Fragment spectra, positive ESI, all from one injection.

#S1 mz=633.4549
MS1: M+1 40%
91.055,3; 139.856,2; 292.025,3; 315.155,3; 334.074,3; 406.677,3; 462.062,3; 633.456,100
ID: The ion is C32H66NaO10+. Another ion of the same compound would help confirm this. It comes off at 661 s. Energy setting: 60.

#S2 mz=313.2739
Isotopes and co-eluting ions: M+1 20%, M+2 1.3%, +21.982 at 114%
55.055,52 [C4H7+]; 57.071,100 [C4H9+]; 59.050,4 [C3H7O+]; 67.055,56 [C5H7+]; 69.071,35 [C5H9+]; 71.050,3; 71.086,60 [C5H11+]; 79.055,29 [C6H7+]; 81.071,64 [C6H9+]; 83.086,21 [C6H11+]
91.055,11 [C7H7+]; 93.070,4; 95.086,24 [C7H11+]; 97.102,14 [C7H13+]; 98.985,7; 105.071,8 [C8H9+]; 107.086,8 [C8H11+]; 109.102,14 [C8H13+]; 111.118,4 [C8H15+]; 119.086,4
121.102,3; 123.117,9 [C9H15+]; 133.101,3; 139.015,3; 141.127,30 [C9H17O+]
ID: Likely formula C19H36O3 ([M+H]+, ion C19H37O3+). It comes off at 662 s. Energy setting: 60.
Possible structures for C19H36O3 [M+H]+ (probability): Methyl 10-oxooctadecanoate, CCCCCCCCC(=O)CCCCCCCCC(=O)OC (0.10); other (0.90)

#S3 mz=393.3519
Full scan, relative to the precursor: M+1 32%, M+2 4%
55.055,73 [C4H7+]; 57.071,12 [C4H9+]; 67.055,79 [C5H7+]; 69.071,38 [C5H9+]; 79.055,54 [C6H7+]; 81.071,100 [C6H9+]; 83.086,18 [C6H11+]; 91.055,61 [C7H7+]; 93.071,57 [C7H9+]; 95.050,14
95.086,98 [C7H11+]; 97.102,13 [C7H13+]; 105.071,69 [C8H9+]; 107.086,64 [C8H11+]; 109.102,59 [C8H13+]; 117.070,18 [C9H9+]; 119.086,63 [C9H11+]; 121.102,53 [C9H13+]; 123.117,19 [C9H15+]; 131.086,30 [C10H11+]
133.101,41 [C10H13+]; 135.117,20 [C10H15+]; 143.086,14 [C11H11+]; 145.102,25 [C11H13+]; 147.117,22; 157.101,15 [C12H13+]; 159.118,21 [C12H15+]; 161.133,16 [C12H17+]; 163.148,30 [C12H19+]; 173.133,18 [C13H17+]
175.148,13 [C13H19+]; 177.165,20 [C13H21+]; 187.148,13 [C14H19+]; 203.180,12 [C15H23+]; 297.257,15; 393.352,53 [precursor]
ID: Ion formula probably C29H45+. It comes off at 664 s. Energy setting: 60.

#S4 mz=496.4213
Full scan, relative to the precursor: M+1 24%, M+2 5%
55.055,8 [C4H7+]; 57.071,66 [C4H9+]; 69.071,7 [C5H9+]; 71.086,41 [C5H11+]; 73.066,3; 83.086,3; 85.102,15 [C6H13+]; 89.060,100; 97.102,3; 133.086,34
177.113,4
ID: Tentatively 3,6,9,12,15,18-Hexaoxadotriacontan-1-ol, CCCCCCCCCCCCCCOCCOCCOCCOCCOCCOCCO or a related isomer (C26H54O7, [M+NH4]+). It comes off at 666 s. Energy setting: 60.
Possible structures for C26H54O7 [M+NH4]+ (probability): 3,6,9,12,15,18-Hexaoxadotriacontan-1-ol, CCCCCCCCCCCCCCOCCOCCOCCOCCOCCOCCO (0.57); other (0.43)

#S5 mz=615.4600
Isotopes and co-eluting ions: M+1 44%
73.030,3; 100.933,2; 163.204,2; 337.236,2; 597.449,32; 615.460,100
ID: The ion is C36H64NaO6+. This scan alone may not settle the call. It comes off at 666 s. Energy setting: 60.

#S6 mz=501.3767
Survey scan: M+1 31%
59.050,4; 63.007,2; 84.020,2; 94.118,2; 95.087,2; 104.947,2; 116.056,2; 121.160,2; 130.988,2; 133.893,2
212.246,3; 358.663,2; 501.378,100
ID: The ion is C26H54NaO7+. Another ion of the same compound would help confirm this. It comes off at 668 s. Energy setting: 60.

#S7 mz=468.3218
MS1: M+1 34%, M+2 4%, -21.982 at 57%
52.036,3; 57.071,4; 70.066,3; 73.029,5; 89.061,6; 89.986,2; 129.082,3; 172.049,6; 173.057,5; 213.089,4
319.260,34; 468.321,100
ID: Fragments with one fitting formula: 173.057 C6H9N2O4+, 89.061 C4H9O2+, 73.029 C3H5O2+, 70.066 C4H8N+. No formula scored well. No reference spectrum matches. It comes off at 668 s. Energy setting: 60.

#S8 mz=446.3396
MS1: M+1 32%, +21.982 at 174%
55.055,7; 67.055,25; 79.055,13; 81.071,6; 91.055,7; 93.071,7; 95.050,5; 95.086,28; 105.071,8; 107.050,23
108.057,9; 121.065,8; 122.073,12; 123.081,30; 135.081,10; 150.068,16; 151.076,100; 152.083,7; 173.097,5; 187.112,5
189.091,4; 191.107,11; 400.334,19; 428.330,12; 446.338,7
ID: Ranked ion formulas (unconfirmed): C26H44N3O3+ 0.63. If right, neutral C26H43N3O3, [M+H]+. If C26H44N3O3+: fragment formulas: 428.330 C26H42N3O2+, 400.334 C25H42N3O+, 191.107 C12H15O2+, 173.097 C12H13O+, 152.083 C7H10N3O+, 151.076 C9H11O2+, 150.068 C7H8N3O+, 135.081 C9H11O+, 123.081 C8H11O+, 121.065 C8H9O+, 107.050 C7H7O+, 105.071 C8H9+, 95.086 C7H11+, 95.050 C6H7O+, 93.071 C7H9+, 91.055 C7H7+, 81.071 C6H9+, 79.055 C6H7+, 67.055 C5H7+, 55.055 C4H7+. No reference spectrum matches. It comes off at 668 s. Energy setting: 60.

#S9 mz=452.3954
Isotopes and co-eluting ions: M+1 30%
55.055,25 [C4H7+]; 57.071,67 [C4H9+]; 67.055,30 [C5H7+]; 69.071,13 [C5H9+]; 71.086,34 [C5H11+]; 79.055,9 [C6H7+]; 81.071,41 [C6H9+]; 83.087,6 [C6H11+]; 85.102,15 [C6H13+]; 89.060,100
91.055,14 [C7H7+]; 93.071,13 [C7H9+]; 95.051,6; 95.086,45 [C7H11+]; 97.102,9 [C7H13+]; 105.070,15 [C8H9+]; 107.086,15 [C8H11+]; 109.102,12 [C8H13+]; 119.086,9 [C9H11+]; 123.117,8 [C9H15+]
133.086,27; 175.820,7; 179.063,6; 286.247,6; 393.350,8
ID: Ion formula probably C24H54NO6+. This scan alone may not settle the call. It comes off at 670 s. Energy setting: 60.
Possible structures for C24H50O6 [M+NH4]+ (probability): CCCCCCCCCCCCCCOCCOCCOCCOCCOCCO (0.27); other (0.73)

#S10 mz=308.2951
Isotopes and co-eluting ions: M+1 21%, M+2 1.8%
55.055,19 [C4H7+]; 67.055,13 [C5H7+]; 69.071,11 [C5H9+]; 72.045,100 [C3H6NO+]; 79.055,3; 81.071,8 [C6H9+]; 83.086,3; 95.086,6 [C7H11+]; 100.076,5 [C5H10NO+]; 109.102,3
114.092,5 [C6H12NO+]; 128.107,4; 308.295,13 [precursor]
ID: A weak lead: FA 18:2 amide of dimethylamine, C20H37NO, [M+H]+. It comes off at 670 s. Energy setting: 60.

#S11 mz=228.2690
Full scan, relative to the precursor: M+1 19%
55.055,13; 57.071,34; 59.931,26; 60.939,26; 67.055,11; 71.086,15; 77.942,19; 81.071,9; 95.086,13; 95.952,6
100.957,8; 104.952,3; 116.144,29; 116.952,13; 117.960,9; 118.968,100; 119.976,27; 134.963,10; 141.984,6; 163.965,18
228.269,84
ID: Ion formula probably C15H34N+. Some main peaks are unassigned, so the spectrum may be mixed. It comes off at 672 s. Energy setting: 60.

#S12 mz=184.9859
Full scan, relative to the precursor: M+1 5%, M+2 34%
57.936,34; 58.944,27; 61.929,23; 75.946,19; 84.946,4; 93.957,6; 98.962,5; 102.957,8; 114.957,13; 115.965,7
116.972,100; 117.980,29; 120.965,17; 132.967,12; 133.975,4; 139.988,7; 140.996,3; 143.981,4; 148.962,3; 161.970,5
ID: Likely inorganic or metal-containing ion. It comes off at 674 s. Energy setting: 60.

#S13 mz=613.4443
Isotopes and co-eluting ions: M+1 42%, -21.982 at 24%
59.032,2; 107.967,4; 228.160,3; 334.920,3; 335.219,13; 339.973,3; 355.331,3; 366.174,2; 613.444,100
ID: Ion formula probably C36H62NaO6+. This scan alone may not settle the call. It comes off at 674 s. Energy setting: 60.

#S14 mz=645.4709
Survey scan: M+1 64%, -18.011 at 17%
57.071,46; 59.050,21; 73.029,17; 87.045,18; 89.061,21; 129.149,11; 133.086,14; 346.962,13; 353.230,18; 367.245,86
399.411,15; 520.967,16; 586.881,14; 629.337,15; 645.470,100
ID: Ion formula probably C37H66NaO7+. It comes off at 676 s. Energy setting: 60.

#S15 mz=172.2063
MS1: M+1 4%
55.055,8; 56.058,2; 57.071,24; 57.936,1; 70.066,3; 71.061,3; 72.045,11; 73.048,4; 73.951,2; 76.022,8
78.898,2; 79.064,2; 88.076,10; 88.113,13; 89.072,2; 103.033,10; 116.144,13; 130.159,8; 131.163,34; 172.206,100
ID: Likely formula C11H25N ([M+H]+, ion C11H26N+). It comes off at 679 s. Energy setting: 60.

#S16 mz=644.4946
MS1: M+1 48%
56.924,7; 57.071,60 [C4H9+]; 59.050,48 [C3H7O+]; 71.086,16 [C5H11+]; 73.029,55 [C3H5O2+]; 85.102,10 [C6H13+]; 87.045,44 [C4H7O2+]; 89.060,100 [C4H9O2+]; 97.045,9; 128.856,7
133.087,16 [C6H13O3+]
ID: Likely formula C32H66O11 ([M+NH4]+, ion C32H70NO11+). It comes off at 680 s. Energy setting: 60.
Possible structures for C32H66O11 [M+NH4]+ (probability): CCCCCCCCCCCCOCCOCCOCCOCCOCCOCCOCCOCCOCCOCCO (0.62); other (0.38)

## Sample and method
Sample origin: Rattus norvegicus
MS platform: Thermo Q Exactive Orbitrap
Material: feces
Treatment: normal saline (control)
Health: healthy control
This injection: chromatography: Reversed phase; ACQUITY UPLC HSS T3 (100 x 2.1mm, 1.8um); duration: 2 weeks; sample source: normal saline
Title: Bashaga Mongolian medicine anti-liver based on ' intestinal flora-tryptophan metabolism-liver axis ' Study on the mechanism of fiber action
